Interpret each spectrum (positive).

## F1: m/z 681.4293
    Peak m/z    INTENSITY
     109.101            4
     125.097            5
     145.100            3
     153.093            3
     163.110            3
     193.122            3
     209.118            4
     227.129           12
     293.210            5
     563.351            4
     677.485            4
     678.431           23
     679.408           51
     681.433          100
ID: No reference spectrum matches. No formula scored well. Fragments with one fitting formula: 109.101 C8H13+. Elutes at 8.0 min.

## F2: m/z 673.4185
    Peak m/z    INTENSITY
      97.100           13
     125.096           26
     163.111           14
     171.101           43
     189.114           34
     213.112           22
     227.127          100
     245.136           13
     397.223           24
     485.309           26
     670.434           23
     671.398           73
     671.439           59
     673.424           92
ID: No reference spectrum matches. No formula scored well. Fragments with one fitting formula: 171.101 C9H15O3+. Elutes at 8.0 min.

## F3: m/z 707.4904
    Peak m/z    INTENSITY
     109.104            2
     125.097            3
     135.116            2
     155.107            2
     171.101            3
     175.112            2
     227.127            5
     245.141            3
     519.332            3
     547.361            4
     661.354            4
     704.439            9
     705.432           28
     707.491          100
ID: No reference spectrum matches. No formula scored well. Fragments with one fitting formula: 155.107 C9H15O2+. Elutes at 7.8 min.

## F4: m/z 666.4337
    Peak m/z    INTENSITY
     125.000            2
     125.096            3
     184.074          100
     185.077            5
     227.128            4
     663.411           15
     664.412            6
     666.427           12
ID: A weak lead: PC 25:1;O2, C33H64NO10P, [M+H]+. Elutes at 7.6 min.
Assigned peaks: 184.074 C5H15NO4P+; 227.128 C12H19O4+

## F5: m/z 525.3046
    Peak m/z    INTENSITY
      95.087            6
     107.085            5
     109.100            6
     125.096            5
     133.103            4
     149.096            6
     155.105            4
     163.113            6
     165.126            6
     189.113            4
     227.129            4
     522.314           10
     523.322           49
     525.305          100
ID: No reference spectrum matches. No formula scored well. Fragments with one fitting formula: 149.096 C10H13O+, 107.085 C8H11+. Elutes at 7.3 min.

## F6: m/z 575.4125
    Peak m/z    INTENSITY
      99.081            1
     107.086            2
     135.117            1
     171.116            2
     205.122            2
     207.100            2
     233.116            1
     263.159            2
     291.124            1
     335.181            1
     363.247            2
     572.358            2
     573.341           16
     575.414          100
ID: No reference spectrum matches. No formula scored well. Fragments with one fitting formula: 135.117 C10H15+. Elutes at 8.0 min.

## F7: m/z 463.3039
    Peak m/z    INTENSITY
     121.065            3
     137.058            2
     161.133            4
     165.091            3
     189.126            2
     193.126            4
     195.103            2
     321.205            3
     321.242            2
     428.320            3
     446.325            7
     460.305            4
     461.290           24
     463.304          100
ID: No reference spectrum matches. No formula scored well. Fragments with one fitting formula: 161.133 C12H17+, 121.065 C8H9O+. Elutes at 8.0 min.

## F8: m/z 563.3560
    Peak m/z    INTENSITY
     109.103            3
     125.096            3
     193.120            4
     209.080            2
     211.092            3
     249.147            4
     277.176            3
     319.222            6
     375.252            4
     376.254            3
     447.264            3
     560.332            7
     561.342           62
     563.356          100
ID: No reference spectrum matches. No formula scored well. Elutes at 8.0 min.

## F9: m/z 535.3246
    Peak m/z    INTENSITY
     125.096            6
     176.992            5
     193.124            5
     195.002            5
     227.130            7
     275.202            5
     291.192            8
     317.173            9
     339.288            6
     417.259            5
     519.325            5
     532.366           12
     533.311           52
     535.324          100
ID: Tentative composition C28H48NaO8+. This ion alone may not settle the call. Elutes at 7.5 min.

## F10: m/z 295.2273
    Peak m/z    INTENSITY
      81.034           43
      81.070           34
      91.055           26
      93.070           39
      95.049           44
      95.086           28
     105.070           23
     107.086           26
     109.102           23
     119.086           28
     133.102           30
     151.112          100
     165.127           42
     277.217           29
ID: A weak lead: FA 18:3;O, C18H30O3, [M+H]+. Elutes at 7.3 min.
Assigned peaks: 81.034 C5H5O+; 81.070 C6H9+; 91.055 C7H7+; 93.070 C7H9+; 95.049 C6H7O+; 95.086 C7H11+; 105.070 C8H9+; 107.086 C8H11+; 109.102 C8H13+; 119.086 C9H11+; 133.102 C10H13+; 151.112 C10H15O+; 165.127 C11H17O+; 277.217 C18H29O2+ loss of H2O

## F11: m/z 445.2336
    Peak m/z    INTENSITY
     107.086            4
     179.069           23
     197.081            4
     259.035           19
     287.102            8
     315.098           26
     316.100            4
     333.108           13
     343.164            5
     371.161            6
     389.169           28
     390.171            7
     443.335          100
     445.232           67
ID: Tentative composition C20H39NaO7P+. Elutes at 8.1 min.
Assigned peaks: 179.069 C8H12NaO3+; 259.035 C8H13NaO6P+; 287.102 C11H21NaO5P+; 315.098 C12H21NaO6P+; 333.108 C12H23NaO7P+; 389.169 C16H31NaO7P+ loss of C4H8; 445.232 precursor

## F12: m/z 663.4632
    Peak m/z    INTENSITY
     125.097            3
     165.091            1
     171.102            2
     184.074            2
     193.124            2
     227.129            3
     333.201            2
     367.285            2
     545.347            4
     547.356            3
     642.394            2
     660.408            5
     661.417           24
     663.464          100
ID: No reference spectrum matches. No formula scored well. Fragments with one fitting formula: 171.102 C9H15O3+. Elutes at 7.8 min.

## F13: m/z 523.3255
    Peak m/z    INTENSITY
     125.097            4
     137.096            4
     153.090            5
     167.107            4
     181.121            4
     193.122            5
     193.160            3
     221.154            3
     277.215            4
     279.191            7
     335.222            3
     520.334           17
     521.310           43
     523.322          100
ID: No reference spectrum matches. No formula scored well. Fragments with one fitting formula: 167.107 C10H15O2+. Elutes at 7.4 min.

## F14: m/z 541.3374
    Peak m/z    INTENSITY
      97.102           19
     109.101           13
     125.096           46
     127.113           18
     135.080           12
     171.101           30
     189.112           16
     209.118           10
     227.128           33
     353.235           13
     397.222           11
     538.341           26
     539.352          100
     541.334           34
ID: Composition C29H49O9+; not identified further. This ion alone may not settle the call. Elutes at 7.6 min.
Assigned peaks: 97.102 C7H13+; 109.101 C8H13+; 135.080 C9H11O+; 171.101 C9H15O3+; 189.112 C9H17O4+; 209.118 C12H17O3+; 227.128 C12H19O4+; 397.222 C21H33O7+; 541.334 precursor

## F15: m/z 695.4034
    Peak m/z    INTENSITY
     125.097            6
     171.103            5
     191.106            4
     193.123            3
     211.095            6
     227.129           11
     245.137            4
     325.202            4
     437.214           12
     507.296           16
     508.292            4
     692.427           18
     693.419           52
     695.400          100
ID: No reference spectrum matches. No formula scored well. Elutes at 8.0 min.

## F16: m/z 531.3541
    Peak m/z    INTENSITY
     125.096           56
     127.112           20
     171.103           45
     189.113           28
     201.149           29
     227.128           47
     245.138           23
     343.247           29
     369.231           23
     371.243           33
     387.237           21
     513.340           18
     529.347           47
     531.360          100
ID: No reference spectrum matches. No formula scored well. Fragments with one fitting formula: 127.112 C8H15O+. Elutes at 7.5 min.

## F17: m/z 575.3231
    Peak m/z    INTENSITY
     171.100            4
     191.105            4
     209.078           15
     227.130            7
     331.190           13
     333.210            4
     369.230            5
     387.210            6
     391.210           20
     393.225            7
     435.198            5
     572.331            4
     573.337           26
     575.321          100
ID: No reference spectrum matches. No formula scored well. Elutes at 7.5 min.

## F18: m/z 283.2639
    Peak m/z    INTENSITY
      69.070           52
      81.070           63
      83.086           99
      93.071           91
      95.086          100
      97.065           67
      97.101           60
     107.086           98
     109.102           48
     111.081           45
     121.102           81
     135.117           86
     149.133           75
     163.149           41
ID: C18H35O2+; most likely C18H34O2 as [M+H]+. No structure assigned. Likely class: Fatty Acyls. Elutes at 7.8 min.
Assigned peaks: 69.070 C5H9+; 81.070 C6H9+; 83.086 C6H11+; 93.071 C7H9+; 95.086 C7H11+; 97.065 C6H9O+; 97.101 C7H13+; 107.086 C8H11+; 109.102 C8H13+; 111.081 C7H11O+; 121.102 C9H13+; 135.117 C10H15+; 149.133 C11H17+

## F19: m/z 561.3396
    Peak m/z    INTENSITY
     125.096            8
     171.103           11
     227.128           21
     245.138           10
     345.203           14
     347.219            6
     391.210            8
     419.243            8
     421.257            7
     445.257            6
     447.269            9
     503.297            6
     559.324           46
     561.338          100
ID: Tentative composition C30H50NaO8+. The call may need more than this one scan. Elutes at 7.3 min.

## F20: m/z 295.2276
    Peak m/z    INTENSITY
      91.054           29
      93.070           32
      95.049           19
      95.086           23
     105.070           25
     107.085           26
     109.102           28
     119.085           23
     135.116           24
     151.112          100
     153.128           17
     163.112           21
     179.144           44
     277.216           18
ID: C18H31O3+; most likely C18H30O3 as [M+H]+. No structure assigned. Elutes at 7.3 min.
Assigned peaks: 91.054 C7H7+; 93.070 C7H9+; 95.049 C6H7O+; 95.086 C7H11+; 105.070 C8H9+; 107.085 C8H11+; 109.102 C8H13+; 119.085 C9H11+; 135.116 C10H15+; 151.112 C10H15O+; 153.128 C10H17O+; 163.112 C11H15O+; 179.144 C12H19O+; 277.216 C18H29O2+ loss of H2O

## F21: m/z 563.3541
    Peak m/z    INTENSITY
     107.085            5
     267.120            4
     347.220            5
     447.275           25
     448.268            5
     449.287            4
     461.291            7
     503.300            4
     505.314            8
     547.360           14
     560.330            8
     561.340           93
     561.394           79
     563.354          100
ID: Tentative composition C30H52NaO8+. This scan alone may not settle the call. Elutes at 7.8 min.

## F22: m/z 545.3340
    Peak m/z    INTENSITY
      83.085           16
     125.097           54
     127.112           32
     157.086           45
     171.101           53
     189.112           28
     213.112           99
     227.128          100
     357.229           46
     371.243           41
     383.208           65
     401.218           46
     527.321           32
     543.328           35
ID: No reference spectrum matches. Tentative formulas, best first: C28H49O10+ (score 0.55, explains 70%); C29H45N4O6+ (score 0.20, explains 81%). Top candidate: [M+H]+ of C28H48O10. Under C28H49O10+: peaks explained: 527.321 C28H47O9+, 401.218 C20H33O8+, 383.208 C20H31O7+, 371.243 C20H35O6+, 227.128 C12H19O4+, 213.112 C11H17O4+, 189.112 C9H17O4+, 171.101 C9H15O3+, 157.086 C8H13O3+, 127.112 C8H15O+, 83.085 C6H11+. Elutes at 7.4 min.

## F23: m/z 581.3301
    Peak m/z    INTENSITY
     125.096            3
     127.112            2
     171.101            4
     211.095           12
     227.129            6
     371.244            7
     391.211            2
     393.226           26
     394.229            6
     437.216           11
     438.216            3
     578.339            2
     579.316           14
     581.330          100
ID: Tentative composition C29H50NaO10+. Elutes at 7.6 min.
Assigned peaks: 127.112 C8H15O+; 171.101 C9H15O3+; 211.095 C9H16NaO4+; 227.129 C12H19O4+; 371.244 C20H35O6+; 391.211 C20H32NaO6+; 393.226 C20H34NaO6+; 437.216 C21H34NaO8+; 581.330 precursor

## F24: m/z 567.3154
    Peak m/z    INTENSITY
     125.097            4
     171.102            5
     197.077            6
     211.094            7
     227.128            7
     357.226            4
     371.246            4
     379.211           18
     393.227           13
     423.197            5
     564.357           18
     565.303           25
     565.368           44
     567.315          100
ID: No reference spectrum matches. No formula scored well. Fragments with one fitting formula: 171.102 C9H15O3+. Elutes at 7.4 min.

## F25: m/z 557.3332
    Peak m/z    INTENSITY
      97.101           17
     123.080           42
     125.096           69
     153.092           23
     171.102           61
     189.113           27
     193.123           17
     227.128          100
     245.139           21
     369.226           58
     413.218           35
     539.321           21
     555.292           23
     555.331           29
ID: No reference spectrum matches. No formula scored well. Fragments with one fitting formula: 171.102 C9H15O3+, 123.080 C8H11O+. Elutes at 7.5 min.

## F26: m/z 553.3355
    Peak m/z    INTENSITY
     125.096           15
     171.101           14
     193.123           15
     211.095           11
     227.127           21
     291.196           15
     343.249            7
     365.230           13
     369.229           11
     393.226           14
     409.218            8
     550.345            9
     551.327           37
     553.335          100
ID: Tentative composition C28H50NaO9+. Elutes at 7.5 min.
Assigned peaks: 171.101 C9H15O3+; 193.123 C12H17O2+; 211.095 C9H16NaO4+; 227.127 C12H19O4+; 291.196 C18H27O3+; 343.249 C19H35O5+; 365.230 C19H34NaO5+; 369.229 C20H33O6+; 393.226 C20H34NaO6+; 553.335 precursor

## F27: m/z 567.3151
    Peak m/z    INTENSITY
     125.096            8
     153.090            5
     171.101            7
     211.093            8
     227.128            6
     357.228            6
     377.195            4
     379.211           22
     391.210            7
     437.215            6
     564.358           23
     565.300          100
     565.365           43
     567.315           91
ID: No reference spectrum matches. No formula scored well. Fragments with one fitting formula: 171.101 C9H15O3+. Elutes at 7.3 min.

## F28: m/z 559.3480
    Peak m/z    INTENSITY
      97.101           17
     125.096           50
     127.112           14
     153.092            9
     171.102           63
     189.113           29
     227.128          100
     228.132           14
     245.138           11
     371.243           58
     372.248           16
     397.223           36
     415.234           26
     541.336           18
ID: Tentative composition C29H51O10+. Elutes at 7.6 min.
Assigned peaks: 97.101 C7H13+; 127.112 C8H15O+; 153.092 C9H13O2+; 171.102 C9H15O3+; 189.113 C9H17O4+; 227.128 C12H19O4+; 245.138 C12H21O5+; 371.243 C20H35O6+; 397.223 C21H33O7+; 415.234 C21H35O8+

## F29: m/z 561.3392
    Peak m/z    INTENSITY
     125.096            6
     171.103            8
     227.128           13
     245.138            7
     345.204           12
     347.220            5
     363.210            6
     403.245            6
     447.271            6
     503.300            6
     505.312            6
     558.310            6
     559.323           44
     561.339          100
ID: Tentative composition C30H50NaO8+. The call may need more than this one scan. Elutes at 7.4 min.

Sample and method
Source: Homo sapiens
Mass spectrometer: maXis
Preparation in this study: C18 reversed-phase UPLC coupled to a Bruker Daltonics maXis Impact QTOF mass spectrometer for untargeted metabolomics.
Method: C18 RP-UPLC, Bruker maXis Impact
Data set: ONR Fecal match - ONR Plasma match
